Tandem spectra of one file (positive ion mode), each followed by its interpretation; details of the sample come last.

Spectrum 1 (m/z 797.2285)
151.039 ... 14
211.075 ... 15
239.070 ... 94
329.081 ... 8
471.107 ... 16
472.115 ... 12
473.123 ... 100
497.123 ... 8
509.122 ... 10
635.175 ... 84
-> Losses from the precursor: C6H10O5 to 635.175, C12H20O10 to 473.123. Observed at 5.3 min.

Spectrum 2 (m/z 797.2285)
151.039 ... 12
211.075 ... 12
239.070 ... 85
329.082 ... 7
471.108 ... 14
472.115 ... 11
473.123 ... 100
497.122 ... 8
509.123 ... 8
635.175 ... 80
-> Losses from the precursor: C6H10O5 to 635.175, C12H20O10 to 473.123. Observed at 5.3 min.

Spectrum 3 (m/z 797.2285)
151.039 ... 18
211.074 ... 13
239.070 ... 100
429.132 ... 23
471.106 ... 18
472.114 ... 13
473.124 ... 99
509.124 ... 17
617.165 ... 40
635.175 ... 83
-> Losses from the precursor: C6H10O5 to 635.175, C6H12O6 to 617.165, C12H20O10 to 473.124. Observed at 5.3 min.

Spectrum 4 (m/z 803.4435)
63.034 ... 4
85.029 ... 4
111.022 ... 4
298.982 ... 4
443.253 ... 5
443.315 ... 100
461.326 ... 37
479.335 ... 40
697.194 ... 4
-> Tentative composition C40H67O16+. Estimated probability 0.53. Observed at 5.4 min.
Fragment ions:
- m/z 443.315 C28H43O4+
- m/z 461.326 C28H45O5+
- m/z 479.335 C28H47O6+

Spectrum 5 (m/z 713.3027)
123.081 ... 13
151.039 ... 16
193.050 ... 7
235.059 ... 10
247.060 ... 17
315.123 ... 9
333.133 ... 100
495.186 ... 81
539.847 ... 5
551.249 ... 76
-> Losses from the precursor: C6H10O5 to 551.249. Tentative formulas, best first: C34H49O16+ (92% of fragment height). The first would be C34H48O16 as [M+H]+. Under C34H49O16+: fragments: 551.249 C28H39O11+, 495.186 C24H31O11+, 333.133 C18H21O6+, 315.123 C18H19O5+, 247.060 C13H11O5+, 235.059 C12H11O5+, 193.050 C10H9O4+, 151.039 C8H7O3+, 123.081 C8H11O+. Observed at 5.4 min.

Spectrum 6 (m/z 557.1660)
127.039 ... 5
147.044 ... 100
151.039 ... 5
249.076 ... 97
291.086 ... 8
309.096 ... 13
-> Tentatively Aloenin-2'-p-coumaroyl ester, COc1cc(-c2c(C)cc(O)cc2OC2OC(CO)C(O)C(O)C2OC(=O)C=Cc2ccc(O)cc2)oc(=O)c1 or a related isomer (C28H28O12, [M+H]+). Estimated probability 0.52. Observed at 5.4 min.
Candidates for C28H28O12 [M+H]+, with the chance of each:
- Aloenin-2'-p-coumaroyl ester, COc1cc(-c2c(C)cc(O)cc2OC2OC(CO)C(O)C(O)C2OC(=O)C=Cc2ccc(O)cc2)oc(=O)c1: 0.36
- COc1cc(-c2c(C)cc(O)cc2OC2OC(COC(=O)C=Cc3ccc(O)cc3)C(O)C(O)C2O)oc(=O)c1: 0.18
- none of these: 0.46
Fragment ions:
- m/z 127.039 C6H7O3+
- m/z 147.044 C9H7O2+
- m/z 151.039 C8H7O3+
- m/z 249.076 C13H13O5+
- m/z 291.086 C15H15O6+
- m/z 309.096 C15H17O7+

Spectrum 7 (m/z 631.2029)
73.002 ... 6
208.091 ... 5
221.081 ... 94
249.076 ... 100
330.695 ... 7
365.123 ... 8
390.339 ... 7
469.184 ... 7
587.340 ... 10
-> C31H35O14+; most likely C31H34O14 as [M+H]+. No structure assigned. Estimated probability 0.82. Observed at 5.4 min.
Candidates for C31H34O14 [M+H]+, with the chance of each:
- COc1cc(-c2c(C)cc(O)cc2OC2OC(COC(=O)C=Cc3cc(OC)c(OC)c(OC)c3)C(O)C(O)C2O)oc(=O)c1 (in silico): 0.13
- none of these: 0.87
Fragment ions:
- m/z 221.081 C12H13O4+
- m/z 249.076 C13H13O5+
- m/z 365.123 C18H21O8+
- m/z 469.184 C26H29O8+ loss of C5H6O6

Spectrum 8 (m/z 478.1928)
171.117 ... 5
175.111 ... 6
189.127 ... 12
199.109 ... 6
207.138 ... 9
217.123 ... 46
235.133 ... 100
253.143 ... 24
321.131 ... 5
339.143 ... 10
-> Tentative composition C20H32NO12+. Estimated probability 0.68. Observed at 5.5 min.
Fragment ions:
- m/z 171.117 C13H15+
- m/z 175.111 C12H15O+
- m/z 189.127 C13H17O+
- m/z 207.138 C13H19O2+
- m/z 217.123 C14H17O2+
- m/z 235.133 C14H19O3+
- m/z 253.143 C14H21O4+
- m/z 339.143 C17H23O7+ loss of C3H9NO5

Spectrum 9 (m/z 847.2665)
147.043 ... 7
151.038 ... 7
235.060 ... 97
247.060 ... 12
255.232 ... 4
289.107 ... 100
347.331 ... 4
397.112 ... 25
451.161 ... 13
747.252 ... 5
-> Tentative composition C38H48NaO20+. Another ion of the same compound would help confirm this. Estimated probability 0.64. Observed at 5.5 min.
Fragment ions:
- m/z 147.043 C9H7O2+
- m/z 151.038 C8H7O3+
- m/z 235.060 C12H11O5+
- m/z 247.060 C13H11O5+
- m/z 255.232 C16H31O2+
- m/z 289.107 C16H17O5+
- m/z 451.161 C22H27O10+
- m/z 747.252 C36H43O17+ loss of C2H5NaO3

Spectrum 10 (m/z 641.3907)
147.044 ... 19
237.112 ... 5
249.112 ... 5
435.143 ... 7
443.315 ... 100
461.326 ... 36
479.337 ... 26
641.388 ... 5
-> Losses from the precursor: C6H10O5 to 479.337, C6H12O6 to 461.326. Tentative formulas, best first: C34H57O11+ (89% of fragment height). The first would be C34H56O11 as [M+H]+. Under C34H57O11+: main product ions: 479.337 C28H47O6+, 461.326 C28H45O5+, 443.315 C28H43O4+, 249.112 C14H17O4+, 237.112 C13H17O4+, 147.044 C9H7O2+. Observed at 5.5 min.

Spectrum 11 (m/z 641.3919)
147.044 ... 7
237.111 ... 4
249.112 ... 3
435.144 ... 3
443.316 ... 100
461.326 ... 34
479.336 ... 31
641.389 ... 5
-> Tentative formulas, best first: C34H57O11+ (89% of fragment height). Observed at 5.5 min.

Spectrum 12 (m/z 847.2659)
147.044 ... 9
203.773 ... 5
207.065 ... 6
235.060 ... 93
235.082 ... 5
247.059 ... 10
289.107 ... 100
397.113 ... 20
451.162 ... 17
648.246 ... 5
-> Tentative composition C38H48NaO20+. Another ion of the same compound would help confirm this. Estimated probability 0.63. Observed at 5.5 min.
Fragment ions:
- m/z 147.044 C9H7O2+
- m/z 207.065 C11H11O4+
- m/z 235.060 C12H11O5+
- m/z 235.082 C9H15O7+
- m/z 247.059 C11H12NaO5+
- m/z 289.107 C16H17O5+
- m/z 397.113 C18H21O10+
- m/z 451.162 C22H27O10+

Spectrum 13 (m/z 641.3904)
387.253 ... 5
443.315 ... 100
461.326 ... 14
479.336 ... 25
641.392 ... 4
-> Losses from the precursor: C6H10O5 to 479.336, C6H12O6 to 461.326. Tentative formulas, best first: C34H57O11+ (100% of fragment height). The first would be C34H56O11 as [M+H]+. Under C34H57O11+: main product ions: 479.336 C28H47O6+, 461.326 C28H45O5+, 443.315 C28H43O4+, 387.253 C24H35O4+. Observed at 5.5 min.

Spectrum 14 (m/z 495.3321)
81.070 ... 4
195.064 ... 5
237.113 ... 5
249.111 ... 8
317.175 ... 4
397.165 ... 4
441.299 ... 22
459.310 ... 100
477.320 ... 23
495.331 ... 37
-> C28H47O7+; most likely C28H46O7 as [M+H]+. No structure assigned. Estimated probability 0.71. Observed at 5.5 min.
Fragment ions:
- m/z 81.070 C6H9+
- m/z 237.113 C13H17O4+
- m/z 249.111 C14H17O4+
- m/z 441.299 C28H41O4+ loss of 3 H2O
- m/z 459.310 C28H43O5+ loss of 2 H2O
- m/z 477.320 C28H45O6+ loss of H2O
- m/z 495.331 precursor

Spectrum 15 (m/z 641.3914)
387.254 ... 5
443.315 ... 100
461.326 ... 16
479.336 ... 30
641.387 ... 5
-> Tentative formulas, best first: C34H57O11+ (90% of fragment height). Observed at 5.5 min.

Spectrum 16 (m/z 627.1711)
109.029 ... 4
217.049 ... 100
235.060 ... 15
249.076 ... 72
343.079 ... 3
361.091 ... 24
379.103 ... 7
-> Tentative composition C31H31O14+. Estimated probability 0.65. Observed at 5.6 min.
Fragment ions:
- m/z 217.049 C12H9O4+
- m/z 235.060 C12H11O5+
- m/z 249.076 C13H13O5+
- m/z 361.091 C18H17O8+
- m/z 379.103 C18H19O9+

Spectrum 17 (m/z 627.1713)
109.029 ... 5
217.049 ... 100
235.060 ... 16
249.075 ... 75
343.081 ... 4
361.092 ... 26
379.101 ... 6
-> Tentative composition C31H31O14+. Estimated probability 0.65. Observed at 5.6 min.
Fragment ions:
- m/z 109.029 C6H5O2+
- m/z 217.049 C12H9O4+
- m/z 235.060 C12H11O5+
- m/z 249.075 C13H13O5+
- m/z 343.081 C18H15O7+
- m/z 361.092 C18H17O8+
- m/z 379.101 C18H19O9+

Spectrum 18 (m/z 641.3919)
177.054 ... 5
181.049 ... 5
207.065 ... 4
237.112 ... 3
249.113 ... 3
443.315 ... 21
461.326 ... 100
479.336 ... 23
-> Tentative formulas, best first: C34H57O11+ (73% of fragment height). Observed at 5.6 min.

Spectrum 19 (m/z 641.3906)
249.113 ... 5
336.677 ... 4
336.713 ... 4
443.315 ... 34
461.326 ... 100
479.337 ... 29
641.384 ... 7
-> Losses from the precursor: C6H10O5 to 479.337, C6H12O6 to 461.326. Tentative formulas, best first: C34H57O11+ (75% of fragment height). The first would be C34H56O11 as [M+H]+. Under C34H57O11+: fragments: 479.337 C28H47O6+, 461.326 C28H45O5+, 443.315 C28H43O4+, 249.113 C14H17O4+. Observed at 5.6 min.

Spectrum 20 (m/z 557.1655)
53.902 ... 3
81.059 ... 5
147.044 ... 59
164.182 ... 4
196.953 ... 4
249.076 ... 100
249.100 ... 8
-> Tentatively Aloenin-2'-p-coumaroyl ester, COc1cc(-c2c(C)cc(O)cc2OC2OC(CO)C(O)C(O)C2OC(=O)C=Cc2ccc(O)cc2)oc(=O)c1 or a related isomer (C28H28O12, [M+H]+). Estimated probability 0.65. Observed at 5.6 min.
Candidates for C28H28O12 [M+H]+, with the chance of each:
- Aloenin-2'-p-coumaroyl ester, COc1cc(-c2c(C)cc(O)cc2OC2OC(CO)C(O)C(O)C2OC(=O)C=Cc2ccc(O)cc2)oc(=O)c1: 0.65
- none of these: 0.35
Fragment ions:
- m/z 147.044 C9H7O2+
- m/z 249.076 C13H13O5+

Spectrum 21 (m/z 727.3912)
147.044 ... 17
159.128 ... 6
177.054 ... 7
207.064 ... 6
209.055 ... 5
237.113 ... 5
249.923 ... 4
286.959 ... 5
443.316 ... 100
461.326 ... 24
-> Tentative composition C37H59O14+. Estimated probability 0.79. Observed at 5.7 min.
Fragment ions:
- m/z 147.044 C9H7O2+
- m/z 177.054 C10H9O3+
- m/z 237.113 C13H17O4+
- m/z 443.316 C28H43O4+
- m/z 461.326 C28H45O5+

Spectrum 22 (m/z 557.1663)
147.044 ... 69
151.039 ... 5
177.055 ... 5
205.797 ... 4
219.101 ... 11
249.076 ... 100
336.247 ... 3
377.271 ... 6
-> Tentatively Aloenin-2'-p-coumaroyl ester, COc1cc(-c2c(C)cc(O)cc2OC2OC(CO)C(O)C(O)C2OC(=O)C=Cc2ccc(O)cc2)oc(=O)c1 or a related isomer (C28H28O12, [M+H]+). Estimated probability 0.51. Observed at 5.7 min.
Candidates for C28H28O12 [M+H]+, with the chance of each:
- Aloenin-2'-p-coumaroyl ester, COc1cc(-c2c(C)cc(O)cc2OC2OC(CO)C(O)C(O)C2OC(=O)C=Cc2ccc(O)cc2)oc(=O)c1: 0.36
- COc1cc(-c2c(C)cc(O)cc2OC2OC(COC(=O)C=Cc3ccc(O)cc3)C(O)C(O)C2O)oc(=O)c1: 0.18
- none of these: 0.46
Fragment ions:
- m/z 147.044 C9H7O2+
- m/z 151.039 C8H7O3+
- m/z 177.055 C10H9O3+
- m/z 249.076 C13H13O5+

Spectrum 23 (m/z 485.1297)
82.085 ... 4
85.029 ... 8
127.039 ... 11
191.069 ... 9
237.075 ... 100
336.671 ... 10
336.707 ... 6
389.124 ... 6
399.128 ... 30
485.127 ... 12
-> Losses from the precursor: C3H2O3 to 399.128. By mass alone: 85.029 C4H5O2+. Observed at 5.7 min.

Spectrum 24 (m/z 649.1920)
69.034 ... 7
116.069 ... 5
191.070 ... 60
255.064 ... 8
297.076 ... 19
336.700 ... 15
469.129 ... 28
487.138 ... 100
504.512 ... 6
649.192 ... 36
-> Losses from the precursor: C6H10O5 to 487.138, C6H12O6 to 469.129. By mass alone: 69.034 C4H5O+. Observed at 5.7 min.

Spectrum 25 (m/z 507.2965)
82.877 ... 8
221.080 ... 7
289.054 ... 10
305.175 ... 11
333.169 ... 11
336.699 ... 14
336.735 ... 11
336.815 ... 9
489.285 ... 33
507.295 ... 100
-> Tentative composition C28H43O8+. This scan alone may not settle the call. Observed at 5.8 min.

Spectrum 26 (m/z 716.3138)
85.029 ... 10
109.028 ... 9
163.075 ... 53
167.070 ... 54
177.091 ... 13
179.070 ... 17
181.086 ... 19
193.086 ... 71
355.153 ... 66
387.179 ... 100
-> C33H50NO16+; most likely C33H46O16 as [M+NH4]+. No structure assigned. Estimated probability 0.81. Observed at 5.8 min.
Fragment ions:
- m/z 85.029 C4H5O2+
- m/z 109.028 C6H5O2+
- m/z 163.075 C10H11O2+
- m/z 167.070 C9H11O3+
- m/z 177.091 C11H13O2+
- m/z 179.070 C10H11O3+
- m/z 181.086 C10H13O3+
- m/z 193.086 C11H13O3+
- m/z 355.153 C21H23O5+
- m/z 387.179 C22H27O6+

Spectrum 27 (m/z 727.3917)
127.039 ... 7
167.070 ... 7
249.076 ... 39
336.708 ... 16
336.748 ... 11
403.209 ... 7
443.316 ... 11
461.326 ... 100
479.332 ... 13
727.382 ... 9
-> Tentative composition C37H59O14+. This scan alone may not settle the call. Estimated probability 0.73. Observed at 5.8 min.
Fragment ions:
- m/z 127.039 C6H7O3+
- m/z 167.070 C9H11O3+
- m/z 249.076 C13H13O5+
- m/z 443.316 C28H43O4+
- m/z 461.326 C28H45O5+

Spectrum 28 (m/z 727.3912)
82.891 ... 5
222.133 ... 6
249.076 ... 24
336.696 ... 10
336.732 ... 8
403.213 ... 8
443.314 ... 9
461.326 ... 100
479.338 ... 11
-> Tentative formulas, best first: C37H59O14+ (70% of fragment height). The first would be C37H58O14 as [M+H]+. Under C37H59O14+: main product ions: 479.338 C28H47O6+, 461.326 C28H45O5+, 443.314 C28H43O4+, 403.213 C23H31O6+, 249.076 C13H13O5+. Observed at 5.9 min.

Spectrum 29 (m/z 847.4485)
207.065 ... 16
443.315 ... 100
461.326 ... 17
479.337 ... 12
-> Tentative composition C40H67N2O17+. Another ion of the same compound would help confirm this. Estimated probability 0.59. Observed at 6.0 min.
Fragment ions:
- m/z 207.065 C11H11O4+
- m/z 443.315 C28H43O4+
- m/z 461.326 C28H45O5+
- m/z 479.337 C28H47O6+

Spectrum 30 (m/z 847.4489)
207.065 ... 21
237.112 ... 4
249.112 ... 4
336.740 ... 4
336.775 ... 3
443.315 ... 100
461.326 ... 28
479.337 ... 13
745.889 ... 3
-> Tentative composition C43H68NaO15+. Another ion of the same compound would help confirm this. Estimated probability 0.62. Observed at 6.1 min.
Fragment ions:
- m/z 207.065 C11H11O4+
- m/z 249.112 C14H17O4+

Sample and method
Organism: Aloe camperi
Acquired on: Orbitrap Fusion
Material: leaf
Setting: botanical garden, adult live plants
Title: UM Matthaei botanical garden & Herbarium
